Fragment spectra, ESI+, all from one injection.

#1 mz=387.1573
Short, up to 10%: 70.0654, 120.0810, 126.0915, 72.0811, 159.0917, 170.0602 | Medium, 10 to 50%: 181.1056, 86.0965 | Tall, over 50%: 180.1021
By mass alone: 86.0965 C5H12N+. Tentative formulas, best first: C17H27N2O6S+, score 0.10. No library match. RT 2.8 min.

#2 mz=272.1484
Short, up to 10%: 83.0857 [C6H11+], 254.1388 [C13H20NO4+ loss of H2O], 197.1196, 135.1187, 226.1473, 147.1186, 143.0879 | Medium, 10 to 50%: 95.0856 [C7H11+], 109.1012 [C8H13+], 133.0649 [C9H9O+], 131.0873, 151.1118 [C10H15O+], 107.0856 [C8H11+], 227.1829, 119.0858 [C9H11+], 81.0700 [C6H9+], 133.1013 [C10H13+], 86.0966 [C5H12N+], 123.1170 [C9H15+], 171.0830, 157.1011 [C12H13+], 93.0700 [C7H9+], 171.1168, 147.0807 [C10H11O+], 121.1013 [C9H13+], 269.1279, 159.1167 [C12H15+], 225.1649, 173.1325, 153.1277 [C10H17O+], 69.0702 [C5H9+] | Tall, over 50%: 227.1433, 148.0757 [C9H10NO+], 145.1014 [C11H13+], 179.1067 [C11H15O2+ loss of C2H7NO3], 105.0699 [C8H9+]
C13H22NO5+; most likely C13H21NO5 as [M+H]+. No structure assigned. Estimated probability 0.82. RT 3.0 min.

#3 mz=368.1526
Medium, 10 to 50%: 281.1201 [C15H21O3S+ loss of C3H5NO2], 261.0944 [C15H17O2S+], 194.0817 [C10H12NO3+], 212.0921 [C10H14NO4+], 126.0221 [C2H8NO3S+], 303.1944, 351.1459, 233.0994 [C14H17OS+], 323.1506, 332.1313 [C18H22NO3S+ loss of 2 H2O], 133.1014 [C10H13+], 107.0858 [C8H11+], 147.1170 [C11H15+], 305.1405, 276.1405 [C16H22NOS+ loss of C2H4O4], 201.1277 [C14H17O+], 333.2048, 145.1014 [C11H13+], 187.0757 [C12H11O2+], 124.0760 [C7H10NO+], 285.1843, 161.0961 [C11H13O+], 86.0965 [C5H12N+], 95.0857 [C7H11+], 81.0700 [C6H9+], 119.0857 [C9H11+], 109.1014 [C8H13+], 263.1102 [C15H19O2S+], 287.2049, 149.0963 [C10H13O+], 105.0712 [C8H9+], 131.0857 [C10H11+] | Tall, over 50%: 350.1422 [C18H24NO4S+ loss of H2O], 368.1528 [C18H26NO5S+ precursor], 322.1467 [C17H24NO3S+ loss of CH2O2], 304.1359 [C17H22NO2S+ loss of CH2O2 + H2O]
Best ion formula, uncertain: C18H26NO5S+. Estimated probability 0.78. RT 3.0 min.

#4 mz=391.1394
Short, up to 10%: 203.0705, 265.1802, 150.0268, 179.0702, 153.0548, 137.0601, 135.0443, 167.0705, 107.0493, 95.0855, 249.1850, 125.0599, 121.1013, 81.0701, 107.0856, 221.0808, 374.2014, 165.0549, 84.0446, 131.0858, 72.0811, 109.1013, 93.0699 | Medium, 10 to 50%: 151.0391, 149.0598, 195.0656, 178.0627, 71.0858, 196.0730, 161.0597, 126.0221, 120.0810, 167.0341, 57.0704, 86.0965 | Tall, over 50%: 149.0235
By mass alone: 121.1013 C9H13+, 120.0810 C8H10N+, 107.0856 C8H11+, 95.0855 C7H11+, 86.0965 C5H12N+, 81.0701 C6H9+, 71.0858 C5H11+, 57.0704 C4H9+. Tentative formulas, best first: C21H19N4O4+, score 0.10. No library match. RT 3.0 min.

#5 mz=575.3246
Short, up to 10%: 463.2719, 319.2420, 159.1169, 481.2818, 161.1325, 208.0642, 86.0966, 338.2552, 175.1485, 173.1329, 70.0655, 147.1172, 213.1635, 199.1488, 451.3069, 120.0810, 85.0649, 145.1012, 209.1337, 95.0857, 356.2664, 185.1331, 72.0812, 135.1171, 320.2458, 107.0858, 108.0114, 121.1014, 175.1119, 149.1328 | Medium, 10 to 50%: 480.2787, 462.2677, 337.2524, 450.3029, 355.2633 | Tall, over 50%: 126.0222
By mass alone: 161.1325 C12H17+, 159.1169 C12H15+, 86.0966 C5H12N+. Formula: undetermined. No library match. RT 3.1 min.

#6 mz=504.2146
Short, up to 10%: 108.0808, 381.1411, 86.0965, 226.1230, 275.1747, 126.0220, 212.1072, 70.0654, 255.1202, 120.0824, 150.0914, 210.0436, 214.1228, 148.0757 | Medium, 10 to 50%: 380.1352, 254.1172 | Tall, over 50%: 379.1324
By mass alone: 108.0808 C7H10N+, 86.0965 C5H12N+. Formula: undetermined. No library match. RT 3.1 min.

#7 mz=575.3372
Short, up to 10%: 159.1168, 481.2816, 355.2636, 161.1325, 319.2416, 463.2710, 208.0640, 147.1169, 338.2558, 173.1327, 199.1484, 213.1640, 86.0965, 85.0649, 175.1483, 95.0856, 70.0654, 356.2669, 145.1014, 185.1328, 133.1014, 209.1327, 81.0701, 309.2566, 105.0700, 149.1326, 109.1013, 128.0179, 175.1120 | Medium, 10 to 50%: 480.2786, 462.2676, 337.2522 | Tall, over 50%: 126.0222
By mass alone: 161.1325 C12H17+, 159.1168 C12H15+. Formula: undetermined. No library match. RT 3.1 min.

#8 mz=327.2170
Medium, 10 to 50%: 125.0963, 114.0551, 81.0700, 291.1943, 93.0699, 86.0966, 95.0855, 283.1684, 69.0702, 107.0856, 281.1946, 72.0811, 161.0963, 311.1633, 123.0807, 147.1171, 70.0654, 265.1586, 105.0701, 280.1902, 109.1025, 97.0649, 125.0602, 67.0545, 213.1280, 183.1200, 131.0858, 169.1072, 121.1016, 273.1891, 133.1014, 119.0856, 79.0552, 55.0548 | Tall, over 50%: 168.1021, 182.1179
Mass differences fit 2 H2O to 291.1943. By mass alone: 147.1171 C11H15+, 133.1014 C10H13+, 131.0858 C10H11+, 121.1016 C9H13+, 119.0856 C9H11+, 114.0551 C5H8NO2+, 109.1025 C8H13+, 107.0856 C8H11+, 105.0701 C8H9+, 95.0855 C7H11+, 93.0699 C7H9+, 86.0966 C5H12N+, 81.0700 C6H9+, 79.0552 C6H7+, 72.0811 C4H10N+, 70.0654 C4H8N+, 69.0702 C5H9+, 67.0545 C5H7+, 55.0548 C4H7+. Formula: undetermined. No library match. RT 3.1 min.

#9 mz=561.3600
Short, up to 10%: 463.2804 [C22H43N2O6S+ loss of C6H10O], 87.0563 [C3H7N2O+], 208.0673, 161.1342, 109.1024 [C8H13+], 128.0192 [CH6NO6+], 199.1512 [C12H23S+], 482.2889, 136.0768 [C8H10NO+], 95.0860 [C7H11+], 116.0714 [C5H10NO2+], 229.1575 [C16H21O+], 85.0653 [C5H9O+], 107.0863 [C8H11+], 121.1024 [C9H13+], 81.0702 [C6H9+], 93.0708, 173.1329, 199.1824, 493.4140, 147.1180 | Medium, 10 to 50%: 70.0655 [C4H8N+], 120.0810 [C8H10N+], 480.2786 [C26H42NO5S+ loss of C2H11NO2], 462.2666 [C26H40NO4S+ loss of C2H13NO3], 159.0919 [C10H11N2+], 481.2831, 72.0810 [C4H10N+], 492.4051, 187.1110 [C13H15O+], 337.2585, 338.2606, 355.2694 [C21H39O2S+], 159.1187 | Tall, over 50%: 126.0221 [C2H8NO3S+], 86.0966 [C5H12N+]
Best ion formula, uncertain: C28H53N2O7S+. Estimated probability 0.55. RT 3.1 min.

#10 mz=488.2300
Short, up to 10%: 107.0855 [C8H11+], 205.0974 [C11H13N2O2+], 245.1861, 125.0724 [C6H9N2O+], 488.2320 [C27H30N5O4+ precursor], 239.1179 [C15H15N2O+], 169.1339 [C9H17N2O+], 132.0824, 121.1012 [C9H13+], 303.1527, 81.0699 [C6H9+], 126.0222, 426.1935 [C25H24N5O2+ loss of C2H6O2], 109.1013 [C8H13+], 95.0856 [C7H11+], 133.1031, 116.0710 [C5H10NO2+], 183.1499 [C10H19N2O+], 132.1037, 119.0870 [C9H11+] | Medium, 10 to 50%: 159.0917 [C10H11N2+], 302.1494 [C16H20N3O3+], 170.0601 [C11H8NO+], 130.0654 [C9H8N+], 217.1355 [C13H17N2O+], 120.0808 [C8H10N+], 229.1549 [C11H21N2O3+], 245.1300 [C14H17N2O2+], 345.1442, 188.0707 [C11H10NO2+], 256.1445 [C15H18N3O+], 165.0911 [C10H13O2+], 72.0810 [C4H10N+], 284.1384 [C16H18N3O2+] | Tall, over 50%: 70.0654 [C4H8N+], 86.0965 [C5H12N+]
[M+H]+ of C27H29N5O4; probably NC(Cc1c[nH]c2ccccc12)C(=O)N1CCCC1C(=O)NC(Cc1c[nH]c2ccccc12)C(=O)O or a near isomer. Estimated probability 0.71. RT 3.2 min.
Possible structures for C27H29N5O4 [M+H]+ (probability): NC(Cc1c[nH]c2ccccc12)C(=O)N1CCCC1C(=O)NC(Cc1c[nH]c2ccccc12)C(=O)O: 0.71; not listed: 0.29

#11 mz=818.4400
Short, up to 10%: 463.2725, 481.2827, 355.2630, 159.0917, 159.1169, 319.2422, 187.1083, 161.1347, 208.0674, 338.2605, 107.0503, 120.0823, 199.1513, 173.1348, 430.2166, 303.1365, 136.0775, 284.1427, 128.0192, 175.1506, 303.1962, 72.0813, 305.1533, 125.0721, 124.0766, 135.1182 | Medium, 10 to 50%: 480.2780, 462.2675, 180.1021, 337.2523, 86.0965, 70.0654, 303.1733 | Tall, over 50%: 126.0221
By mass alone: 159.1169 C12H15+, 86.0965 C5H12N+, 70.0654 C4H8N+. Formula: undetermined. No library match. RT 3.2 min.

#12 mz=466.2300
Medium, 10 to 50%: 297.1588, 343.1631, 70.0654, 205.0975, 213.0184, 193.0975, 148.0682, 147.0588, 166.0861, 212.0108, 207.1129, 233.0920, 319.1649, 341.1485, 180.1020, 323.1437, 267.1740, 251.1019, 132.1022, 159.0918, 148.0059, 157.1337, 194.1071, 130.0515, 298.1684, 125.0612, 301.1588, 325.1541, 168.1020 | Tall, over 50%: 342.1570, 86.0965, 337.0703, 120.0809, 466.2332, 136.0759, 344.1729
By mass alone: 120.0809 C8H10N+, 86.0965 C5H12N+, 70.0654 C4H8N+. Formula: undetermined. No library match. RT 3.3 min.

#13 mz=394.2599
Medium, 10 to 50%: 124.0759, 126.0223, 70.0655, 267.1739 [C19H23O+], 120.0809, 331.1909 [C20H27O4+ loss of C2H9NO], 95.0857 [C7H11+], 109.1027 [C8H13+], 93.0700 [C7H9+], 81.0701 [C6H9+], 121.1028, 84.0816, 107.0867 [C8H11+], 159.1190, 289.2206, 131.0872, 313.1841, 69.0707 [C5H9+], 133.1033, 139.1136, 297.1888, 135.1188, 119.0871, 72.0816, 67.0551 [C5H7+], 126.0928, 147.0820 [C10H11O+], 211.1151, 125.0611 [C7H9O2+], 97.0659 [C6H9O+], 151.1135, 180.1044, 377.2430 | Tall, over 50%: 86.0965, 272.1274, 271.1246
Best ion formula, uncertain: C22H36NO5+. A better scan would help confirm this. Estimated probability 0.86. RT 3.3 min.

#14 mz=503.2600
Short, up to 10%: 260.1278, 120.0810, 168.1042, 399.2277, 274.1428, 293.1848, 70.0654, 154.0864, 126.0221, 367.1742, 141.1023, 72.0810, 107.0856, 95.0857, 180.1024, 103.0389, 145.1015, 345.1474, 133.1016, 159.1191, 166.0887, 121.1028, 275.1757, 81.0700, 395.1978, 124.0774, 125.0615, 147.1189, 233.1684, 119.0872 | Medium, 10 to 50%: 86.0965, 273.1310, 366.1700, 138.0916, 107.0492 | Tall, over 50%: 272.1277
By mass alone: 120.0810 C8H10N+, 86.0965 C5H12N+, 70.0654 C4H8N+. Tentative formulas, best first: C23H39N2O10+, score 0.09. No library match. RT 3.4 min.

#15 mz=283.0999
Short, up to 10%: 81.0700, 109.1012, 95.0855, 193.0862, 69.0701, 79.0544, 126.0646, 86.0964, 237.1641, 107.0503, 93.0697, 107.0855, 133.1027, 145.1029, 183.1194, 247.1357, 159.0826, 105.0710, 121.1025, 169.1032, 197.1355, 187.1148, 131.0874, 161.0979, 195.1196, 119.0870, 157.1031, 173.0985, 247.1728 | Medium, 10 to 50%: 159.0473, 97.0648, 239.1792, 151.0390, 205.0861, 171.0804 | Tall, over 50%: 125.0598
By mass alone: 109.1012 C8H13+, 107.0855 C8H11+, 107.0503 C7H7O+, 95.0855 C7H11+, 93.0697 C7H9+, 81.0700 C6H9+, 79.0544 C6H7+, 69.0701 C5H9+. Tentative formulas, best first: C14H19O4S+, score 0.14. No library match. RT 3.4 min.

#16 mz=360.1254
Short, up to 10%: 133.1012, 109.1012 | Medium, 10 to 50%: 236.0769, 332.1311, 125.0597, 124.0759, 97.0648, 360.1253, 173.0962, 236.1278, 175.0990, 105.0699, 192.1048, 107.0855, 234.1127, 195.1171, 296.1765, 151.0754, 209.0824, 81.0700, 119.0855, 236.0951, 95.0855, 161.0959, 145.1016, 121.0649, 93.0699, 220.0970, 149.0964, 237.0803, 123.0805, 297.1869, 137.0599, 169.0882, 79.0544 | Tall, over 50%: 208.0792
Mass differences fit CO to 332.1311. By mass alone: 145.1016 C11H13+, 133.1012 C10H13+, 119.0855 C9H11+, 109.1012 C8H13+, 107.0855 C8H11+, 105.0699 C8H9+, 95.0855 C7H11+, 93.0699 C7H9+, 81.0700 C6H9+, 79.0544 C6H7+. Formula: undetermined. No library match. RT 3.4 min.

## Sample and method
Species: Mus musculus
Acquired on: Q Exactive
Study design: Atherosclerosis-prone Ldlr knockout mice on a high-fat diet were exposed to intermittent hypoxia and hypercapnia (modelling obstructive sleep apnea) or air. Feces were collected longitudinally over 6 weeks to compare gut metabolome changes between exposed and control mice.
Method: RPLC positive mode Q Exactive
Health: obstructive sleep apnea model
Material: feces
Treatment: intermittent hypoxia and hypercapnia
Genotype: Ldlr knockout
Time: age 14.5 weeks
Medium: high-fat diet
Dataset: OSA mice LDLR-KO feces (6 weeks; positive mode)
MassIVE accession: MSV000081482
